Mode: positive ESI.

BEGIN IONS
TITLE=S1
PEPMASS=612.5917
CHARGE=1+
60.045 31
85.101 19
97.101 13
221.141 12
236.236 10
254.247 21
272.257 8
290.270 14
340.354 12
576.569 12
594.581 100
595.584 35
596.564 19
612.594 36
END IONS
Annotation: A weak lead: Cer 38:0;O3, C38H77NO4, [M+H]+. Retention time: 14.3 min.
Fragment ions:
- 60.045: C2H6NO+
- 85.101: C6H13+
- 97.101: C7H13+
- 236.236: C16H30N+
- 254.247: C16H32NO+
- 272.257: C16H34NO2+
- 340.354: C22H46NO+
- 576.569: C38H74NO2+ (loss of 2 H2O)
- 594.581: C38H76NO3+ (loss of H2O)
- 612.594: C38H78NO4+ (precursor)

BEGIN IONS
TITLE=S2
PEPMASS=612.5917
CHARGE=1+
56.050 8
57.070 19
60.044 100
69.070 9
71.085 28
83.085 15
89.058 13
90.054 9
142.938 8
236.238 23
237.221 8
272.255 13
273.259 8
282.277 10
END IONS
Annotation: Likely formula C38H77NO4 ([M+H]+, ion C38H78NO4+). Class: Sphingolipids. Retention time: 14.3 min.
Fragment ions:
- 56.050: C3H6N+
- 57.070: C4H9+
- 60.044: C2H6NO+
- 69.070: C5H9+
- 71.085: C5H11+
- 83.085: C6H11+
- 237.221: C16H29O+
- 282.277: C18H36NO+

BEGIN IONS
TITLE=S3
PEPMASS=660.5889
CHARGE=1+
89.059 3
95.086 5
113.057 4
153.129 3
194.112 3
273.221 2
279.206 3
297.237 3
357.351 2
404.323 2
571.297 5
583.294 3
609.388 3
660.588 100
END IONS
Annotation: Low-mass fragments fit 95.086 C7H11+, 89.059 C4H9O2+. Retention time: 14.3 min.

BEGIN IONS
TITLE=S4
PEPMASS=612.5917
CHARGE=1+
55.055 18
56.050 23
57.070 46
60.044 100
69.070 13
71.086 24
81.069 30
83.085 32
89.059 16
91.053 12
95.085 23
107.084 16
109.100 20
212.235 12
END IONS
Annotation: Tentative composition C38H78NO4+. Class: Fatty Acyls. Retention time: 14.3 min.
Fragment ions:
- 55.055: C4H7+
- 57.070: C4H9+
- 69.070: C5H9+
- 71.086: C5H11+
- 81.069: C6H9+
- 83.085: C6H11+
- 91.053: C7H7+
- 95.085: C7H11+

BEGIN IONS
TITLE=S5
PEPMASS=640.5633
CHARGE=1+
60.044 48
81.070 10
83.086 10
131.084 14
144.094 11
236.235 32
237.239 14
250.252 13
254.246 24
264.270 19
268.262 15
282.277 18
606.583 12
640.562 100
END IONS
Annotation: Low-mass fragments fit 131.084 C10H11+, 83.086 C6H11+, 81.070 C6H9+, 60.044 C2H6NO+. Candidate ion formulas, none certain: C42H74NO3+, score 0.16. Retention time: 14.3 min.

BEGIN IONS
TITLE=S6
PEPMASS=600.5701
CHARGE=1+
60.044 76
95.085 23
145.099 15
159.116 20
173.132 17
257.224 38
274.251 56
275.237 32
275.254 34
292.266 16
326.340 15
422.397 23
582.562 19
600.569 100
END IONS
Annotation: Candidate ion formulas, none certain: C40H74NO2+, score 0.89. If C40H74NO2+: fragments: 422.397 C27H52NO2+, 326.340 C21H44NO+, 275.237 C19H31O+, 274.251 C19H32N+, 257.224 C19H29+, 173.132 C13H17+, 159.116 C12H15+, 95.085 C7H11+, 60.044 C2H6NO+. Retention time: 14.2 min.

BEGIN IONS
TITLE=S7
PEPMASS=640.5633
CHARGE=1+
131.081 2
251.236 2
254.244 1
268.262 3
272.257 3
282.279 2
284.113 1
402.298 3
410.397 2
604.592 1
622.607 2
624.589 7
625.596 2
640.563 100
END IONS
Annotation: Low-mass fragments fit 131.081 C5H11N2O2+. Retention time: 14.2 min.

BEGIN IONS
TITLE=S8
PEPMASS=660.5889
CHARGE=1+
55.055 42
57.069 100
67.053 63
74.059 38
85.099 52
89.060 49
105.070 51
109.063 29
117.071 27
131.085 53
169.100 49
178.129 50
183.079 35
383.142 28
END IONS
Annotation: Low-mass fragments fit 169.100 C13H13+, 131.085 C10H11+, 105.070 C8H9+, 89.060 C4H9O2+, 74.059 C3H8NO+, 57.069 C4H9+, 55.055 C4H7+. Retention time: 14.3 min.

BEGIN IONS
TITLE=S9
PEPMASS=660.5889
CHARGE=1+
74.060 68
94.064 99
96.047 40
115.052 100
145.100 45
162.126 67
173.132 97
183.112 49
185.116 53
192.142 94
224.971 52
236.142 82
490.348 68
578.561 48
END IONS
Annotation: Low-mass fragments fit 173.132 C13H17+, 162.126 C11H16N+, 145.100 C11H13+, 94.064 C6H8N+, 74.060 C3H8NO+. Retention time: 14.3 min.

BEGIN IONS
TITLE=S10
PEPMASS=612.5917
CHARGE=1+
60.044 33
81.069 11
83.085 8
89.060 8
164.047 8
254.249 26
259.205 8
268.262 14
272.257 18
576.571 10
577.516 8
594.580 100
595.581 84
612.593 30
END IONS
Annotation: A weak lead: Cer 38:0;O3, C38H77NO4, [M+H]+. Retention time: 14.2 min.
Fragment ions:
- 60.044: C2H6NO+
- 81.069: C6H9+
- 83.085: C6H11+
- 259.205: C18H27O+
- 268.262: C17H34NO+
- 272.257: C16H34NO2+
- 576.571: C38H74NO2+ (loss of 2 H2O)
- 594.580: C38H76NO3+ (loss of H2O)
- 612.593: C38H78NO4+ (precursor)

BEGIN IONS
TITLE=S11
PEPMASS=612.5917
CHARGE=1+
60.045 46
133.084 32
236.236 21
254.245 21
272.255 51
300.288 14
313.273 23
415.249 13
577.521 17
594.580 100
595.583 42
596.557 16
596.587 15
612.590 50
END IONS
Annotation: Likely formula C38H77NO4 ([M+H]+, ion C38H78NO4+). Class: Sphingolipids. Retention time: 14.3 min.
Fragment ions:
- 60.045: C2H6NO+
- 236.236: C16H30N+
- 300.288: C18H38NO2+
- 313.273: C19H37O3+
- 594.580: C38H76NO3+ (loss of H2O)
- 596.557: C37H74NO4+ (loss of CH4)
- 612.590: C38H78NO4+ (precursor)

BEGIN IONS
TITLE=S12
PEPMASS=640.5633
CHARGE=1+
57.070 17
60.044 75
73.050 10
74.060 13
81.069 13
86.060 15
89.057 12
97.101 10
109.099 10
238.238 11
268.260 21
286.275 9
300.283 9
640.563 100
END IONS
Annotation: Low-mass fragments fit 97.101 C7H13+, 86.060 C4H8NO+, 74.060 C3H8NO+, 60.044 C2H6NO+, 57.070 C4H9+. Retention time: 14.2 min.

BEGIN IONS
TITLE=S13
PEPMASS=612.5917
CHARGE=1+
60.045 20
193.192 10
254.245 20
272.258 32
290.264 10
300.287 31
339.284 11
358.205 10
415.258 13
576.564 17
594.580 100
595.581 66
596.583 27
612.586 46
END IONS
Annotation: Likely formula C38H77NO4 ([M+H]+, ion C38H78NO4+). A better scan would help confirm this. Retention time: 14.2 min.
Fragment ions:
- 60.045: C2H6NO+
- 254.245: C16H32NO+
- 272.258: C16H34NO2+
- 300.287: C18H38NO2+
- 594.580: C38H76NO3+ (loss of H2O)
- 612.586: C38H78NO4+ (precursor)

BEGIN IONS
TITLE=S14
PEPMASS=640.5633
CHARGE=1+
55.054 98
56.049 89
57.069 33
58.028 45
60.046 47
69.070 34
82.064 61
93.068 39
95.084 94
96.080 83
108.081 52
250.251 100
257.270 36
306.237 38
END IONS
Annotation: Low-mass fragments fit 108.081 C7H10N+, 96.080 C6H10N+, 69.070 C5H9+, 58.028 C2H4NO+, 57.069 C4H9+, 56.049 C3H6N+, 55.054 C4H7+. Retention time: 14.2 min.

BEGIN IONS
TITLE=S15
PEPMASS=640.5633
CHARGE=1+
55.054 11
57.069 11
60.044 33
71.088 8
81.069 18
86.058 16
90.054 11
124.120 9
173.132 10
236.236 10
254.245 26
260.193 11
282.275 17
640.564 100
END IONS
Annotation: Low-mass fragments fit 173.132 C13H17+, 90.054 C3H8NO2+, 81.069 C6H9+, 60.044 C2H6NO+, 57.069 C4H9+, 55.054 C4H7+. Retention time: 14.2 min.

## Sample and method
Organism or sample type: Tunicata
Instrument: 6545 Q-TOF LC/MS
Study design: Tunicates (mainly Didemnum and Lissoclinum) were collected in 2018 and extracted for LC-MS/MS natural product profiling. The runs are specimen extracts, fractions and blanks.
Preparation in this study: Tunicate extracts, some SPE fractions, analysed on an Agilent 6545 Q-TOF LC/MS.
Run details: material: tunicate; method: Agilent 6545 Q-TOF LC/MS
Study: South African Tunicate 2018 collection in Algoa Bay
